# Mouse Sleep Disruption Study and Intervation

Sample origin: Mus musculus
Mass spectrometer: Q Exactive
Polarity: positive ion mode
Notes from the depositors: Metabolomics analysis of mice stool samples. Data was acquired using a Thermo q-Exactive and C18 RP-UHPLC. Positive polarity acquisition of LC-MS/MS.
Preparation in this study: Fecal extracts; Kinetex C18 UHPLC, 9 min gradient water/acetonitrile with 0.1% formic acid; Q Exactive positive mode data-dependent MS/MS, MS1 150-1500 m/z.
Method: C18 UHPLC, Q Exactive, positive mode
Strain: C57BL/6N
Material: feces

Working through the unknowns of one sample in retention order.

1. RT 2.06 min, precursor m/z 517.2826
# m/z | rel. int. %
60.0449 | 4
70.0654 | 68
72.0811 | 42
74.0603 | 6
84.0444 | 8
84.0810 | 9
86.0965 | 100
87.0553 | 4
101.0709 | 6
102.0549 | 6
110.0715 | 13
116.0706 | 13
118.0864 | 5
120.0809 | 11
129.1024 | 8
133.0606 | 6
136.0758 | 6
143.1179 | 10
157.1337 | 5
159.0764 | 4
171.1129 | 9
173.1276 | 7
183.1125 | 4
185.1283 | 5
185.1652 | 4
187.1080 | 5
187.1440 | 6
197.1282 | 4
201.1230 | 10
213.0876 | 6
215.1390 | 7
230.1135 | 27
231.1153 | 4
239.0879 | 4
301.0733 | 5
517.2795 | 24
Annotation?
Tentative composition C22H41N6O6S+. The call may need more than this one scan. Confidence 0.54.
Annotated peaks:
60.0449 C2H6NO+
70.0654 C4H8N+
72.0811 C4H10N+
74.0603 C3H8NO+
84.0444 C4H6NO+
84.0810 C5H10N+
86.0965 C5H12N+
87.0553 C3H7N2O+
101.0709 C4H9N2O+
102.0549 C4H8NO2+
110.0715 C5H8N3+
116.0706 C5H10NO2+
118.0864 C5H12NO2+
129.1024 C6H13N2O+
133.0606 C4H9N2O3+
136.0758 C8H10NO+
143.1179 C7H15N2O+
157.1337 C8H17N2O+
159.0764 C6H11N2O3+
171.1129 C8H15N2O2+
173.1276 C8H17N2O2+
185.1283 C9H17N2O2+
185.1652 C10H21N2O+
187.1080 C8H15N2O3+
187.1440 C9H19N2O2+
197.1282 C10H17N2O2+
201.1230 C9H17N2O3+
215.1390 C10H19N2O3+
230.1135 C9H16N3O4+
301.0733 C13H17O6S+
517.2795 C22H41N6O6S+ precursor

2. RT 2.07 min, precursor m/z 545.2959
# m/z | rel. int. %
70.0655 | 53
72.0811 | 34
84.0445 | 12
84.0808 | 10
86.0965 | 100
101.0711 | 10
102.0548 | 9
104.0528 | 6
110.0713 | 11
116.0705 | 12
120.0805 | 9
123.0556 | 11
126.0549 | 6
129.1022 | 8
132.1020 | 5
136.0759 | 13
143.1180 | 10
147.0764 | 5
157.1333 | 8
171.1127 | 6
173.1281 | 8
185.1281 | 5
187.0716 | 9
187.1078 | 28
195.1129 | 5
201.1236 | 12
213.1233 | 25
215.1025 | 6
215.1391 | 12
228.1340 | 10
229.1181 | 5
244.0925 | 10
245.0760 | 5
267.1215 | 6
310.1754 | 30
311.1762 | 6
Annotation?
C23H41N6O9+; most likely C23H40N6O9 as [M+H]+. No structure assigned. A better scan would help confirm this. Confidence 0.75.
Annotated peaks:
70.0655 C4H8N+
72.0811 C4H10N+
84.0445 C4H6NO+
84.0808 C5H10N+
86.0965 C5H12N+
101.0711 C4H9N2O+
102.0548 C4H8NO2+
110.0713 C5H8N3+
116.0705 C5H10NO2+
123.0556 C6H7N2O+
126.0549 C6H8NO2+
129.1022 C6H13N2O+
132.1020 C6H14NO2+
136.0759 C8H10NO+
143.1180 C7H15N2O+
147.0764 C5H11N2O3+
157.1333 C8H17N2O+
171.1127 C8H15N2O2+
173.1281 C8H17N2O2+
185.1281 C9H17N2O2+
187.0716 C7H11N2O4+
187.1078 C8H15N2O3+
195.1129 C10H15N2O2+
201.1236 C9H17N2O3+
213.1233 C10H17N2O3+
215.1025 C9H15N2O4+
215.1391 C10H19N2O3+
228.1340 C10H18N3O3+
229.1181 C10H17N2O4+
244.0925 C9H14N3O5+
245.0760 C9H13N2O6+
310.1754 C15H24N3O4+

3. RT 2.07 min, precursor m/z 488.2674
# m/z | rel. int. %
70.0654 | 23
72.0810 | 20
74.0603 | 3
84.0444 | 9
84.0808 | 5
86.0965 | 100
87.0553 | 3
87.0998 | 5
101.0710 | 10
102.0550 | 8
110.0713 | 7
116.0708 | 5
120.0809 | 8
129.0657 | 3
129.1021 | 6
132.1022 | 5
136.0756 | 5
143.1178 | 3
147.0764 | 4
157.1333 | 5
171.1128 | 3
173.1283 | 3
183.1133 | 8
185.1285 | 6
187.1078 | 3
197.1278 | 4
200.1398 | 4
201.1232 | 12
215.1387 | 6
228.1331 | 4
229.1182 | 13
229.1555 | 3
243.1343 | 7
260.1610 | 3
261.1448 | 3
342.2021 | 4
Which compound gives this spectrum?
Fragments with one fitting formula: 132.1022 C6H14NO2+, 116.0708 C5H10NO2+, 110.0713 C5H8N3+, 102.0550 C4H8NO2+, 101.0710 C4H9N2O+, 86.0965 C5H12N+, 84.0808 C5H10N+, 84.0444 C4H6NO+, 72.0810 C4H10N+, 70.0654 C4H8N+. Often a marker: 86.0965 (leucine or isoleucine immonium), 70.0654 (proline immonium); isomers are possible.
